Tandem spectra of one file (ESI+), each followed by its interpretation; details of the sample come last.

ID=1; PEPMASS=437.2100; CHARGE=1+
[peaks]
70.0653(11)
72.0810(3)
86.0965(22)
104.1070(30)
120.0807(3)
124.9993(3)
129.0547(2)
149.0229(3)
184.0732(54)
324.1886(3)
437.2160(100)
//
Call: Small ions: 120.0807 C8H10N+, 104.1070 C5H14NO+, 86.0965 C5H12N+, 72.0810 C4H10N+, 70.0653 C4H8N+. Often a marker: 104.1070 (choline), 70.0653 (proline immonium); isomers are possible. Eluted at 131 s.

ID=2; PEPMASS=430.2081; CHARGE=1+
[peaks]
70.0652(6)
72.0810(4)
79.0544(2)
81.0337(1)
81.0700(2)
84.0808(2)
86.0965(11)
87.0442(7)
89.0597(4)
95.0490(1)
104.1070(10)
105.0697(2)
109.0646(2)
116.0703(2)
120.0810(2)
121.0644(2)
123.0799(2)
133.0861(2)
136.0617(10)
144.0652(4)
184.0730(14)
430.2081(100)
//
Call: Small ions: 144.0652 C6H10NO3+, 133.0861 C6H13O3+, 120.0810 C8H10N+, 116.0703 C5H10NO2+, 105.0697 C8H9+, 104.1070 C5H14NO+, 89.0597 C4H9O2+, 87.0442 C4H7O2+, 86.0965 C5H12N+, 84.0808 C5H10N+, 81.0700 C6H9+, 81.0337 C5H5O+, 79.0544 C6H7+, 72.0810 C4H10N+, 70.0652 C4H8N+. Often a marker: 104.1070 (choline), 89.0597 (polyethylene glycol unit), 70.0652 (proline immonium); isomers are possible. Eluted at 130 s.

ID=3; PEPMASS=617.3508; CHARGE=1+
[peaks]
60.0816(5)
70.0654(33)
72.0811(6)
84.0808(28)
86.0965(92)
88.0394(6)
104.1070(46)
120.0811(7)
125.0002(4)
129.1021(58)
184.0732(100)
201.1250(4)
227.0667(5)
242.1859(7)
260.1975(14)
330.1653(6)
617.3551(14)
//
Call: Small ions: 120.0811 C8H10N+, 104.1070 C5H14NO+, 88.0394 C3H6NO2+, 86.0965 C5H12N+, 84.0808 C5H10N+, 72.0811 C4H10N+, 70.0654 C4H8N+. Often a marker: 104.1070 (choline), 84.0808 (lysine or pipecolate immonium), 70.0654 (proline immonium); isomers are possible. Eluted at 128 s.

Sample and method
Source given for the study: environmental samples
MS platform: Q Exactive
Preparation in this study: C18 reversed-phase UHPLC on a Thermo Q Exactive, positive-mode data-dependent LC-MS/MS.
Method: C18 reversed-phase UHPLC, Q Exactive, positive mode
Data set: EMP 500 Metabolomics
